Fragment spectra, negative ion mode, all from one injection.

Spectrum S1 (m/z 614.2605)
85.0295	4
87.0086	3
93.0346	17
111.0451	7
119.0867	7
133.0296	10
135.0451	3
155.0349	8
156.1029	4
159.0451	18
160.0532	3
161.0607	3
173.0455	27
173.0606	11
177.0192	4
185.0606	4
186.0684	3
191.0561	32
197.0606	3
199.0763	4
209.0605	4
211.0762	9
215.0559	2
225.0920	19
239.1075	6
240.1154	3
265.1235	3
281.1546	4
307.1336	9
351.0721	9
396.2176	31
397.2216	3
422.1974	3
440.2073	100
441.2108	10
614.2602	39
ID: Formula candidates: C32H40NO11- 0.67. Top candidate: [M-H]- of C32H41NO11. If C32H40NO11-: assigned ions: 351.0721 C16H15O9-, 281.1546 C19H21O2-, 239.1075 C16H15O2-, 225.0920 C15H13O2-, 211.0762 C14H11O2-, 199.0763 C13H11O2-, 191.0561 C7H11O6-, 185.0606 C12H9O2-, 177.0192 C9H5O4-, 173.0606 C11H9O2-, 173.0455 C7H9O5-, 159.0451 C10H7O2-, 156.1029 C8H14NO2-, 155.0349 C7H7O4-, 133.0296 C8H5O2-, 119.0867 C9H11-, 111.0451 C6H7O2-, 93.0346 C6H5O-, 85.0295 C4H5O2-. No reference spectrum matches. CE 27.5.

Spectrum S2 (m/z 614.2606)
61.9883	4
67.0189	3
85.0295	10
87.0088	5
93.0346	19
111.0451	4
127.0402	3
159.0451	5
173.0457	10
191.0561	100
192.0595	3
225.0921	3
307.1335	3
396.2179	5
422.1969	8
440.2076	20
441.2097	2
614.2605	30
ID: Formula candidates: C32H40NO11- 0.63. Top candidate: [M-H]- of C32H41NO11. If C32H40NO11-: assigned ions: 440.2076 C25H30NO6-, 422.1969 C25H28NO5-, 396.2179 C24H30NO4-, 191.0561 C7H11O6-, 173.0457 C7H9O5-, 159.0451 C10H7O2-, 93.0346 C6H5O-, 87.0088 C3H3O3-, 85.0295 C4H5O2-. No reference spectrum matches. CE 27.5.

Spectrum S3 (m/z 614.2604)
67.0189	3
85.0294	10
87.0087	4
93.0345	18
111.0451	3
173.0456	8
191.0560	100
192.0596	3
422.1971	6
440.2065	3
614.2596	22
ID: Formula candidates: C32H40NO11- 0.63. Top candidate: [M-H]- of C32H41NO11. If C32H40NO11-: assigned ions: 422.1971 C25H28NO5-, 191.0560 C7H11O6-, 173.0456 C7H9O5-, 93.0345 C6H5O-, 85.0294 C4H5O2-. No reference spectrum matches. CE 27.5.

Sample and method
Source given for the study: Zanthoxylum armatum
Mass spectrometer: Q Exactive
Title: Reference metabolome of Zanthoxylum armatum, several tissues, redundant spectra removed
